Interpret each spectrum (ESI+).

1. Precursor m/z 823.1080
87.043: 0.03
89.059: 0.16
102.068: 0.05
124.083: 0.04
133.086: 0.18
146.093: 0.05 [C5H12N3O2+]
177.113: 0.12
221.140: 0.05
333.087: 0.04
392.055: 0.06
412.057: 1.00
413.062: 0.23
414.055: 0.07
ID: Composition C34H25F6N6O8S2+; not identified further. This scan alone may not settle the call. RT 4.7 min.

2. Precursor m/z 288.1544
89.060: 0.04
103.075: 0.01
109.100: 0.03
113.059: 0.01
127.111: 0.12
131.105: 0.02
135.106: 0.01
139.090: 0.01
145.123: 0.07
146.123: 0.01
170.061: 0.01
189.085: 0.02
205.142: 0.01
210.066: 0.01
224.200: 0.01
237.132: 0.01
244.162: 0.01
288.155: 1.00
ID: Fragments with one fitting formula: 145.123 C8H17O2+, 103.075 C5H11O2+, 89.060 C4H9O2+. RT 4.8 min.

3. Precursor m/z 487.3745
118.086: 0.55 [C5H12NO2+]
127.111: 0.05 [C8H15O+]
198.184: 0.12 [C12H24NO+]
226.180: 0.09 [C13H24NO2+]
244.191: 1.00 [C13H26NO3+]
245.193: 0.17
ID: Best ion formula, uncertain: C26H51N2O6+. RT 4.8 min.

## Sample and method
Source: Homo sapiens
Mass spectrometer: maXis impact HD
Preparation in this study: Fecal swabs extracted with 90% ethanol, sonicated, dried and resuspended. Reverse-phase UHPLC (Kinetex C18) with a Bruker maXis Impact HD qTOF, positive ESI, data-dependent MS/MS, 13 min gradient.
Material: stool (fecal swab)
Method: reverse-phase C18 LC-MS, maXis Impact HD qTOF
Extract: 90% ethanol-water
Dataset: American Gut Phase 1 - Metabolomics
Repository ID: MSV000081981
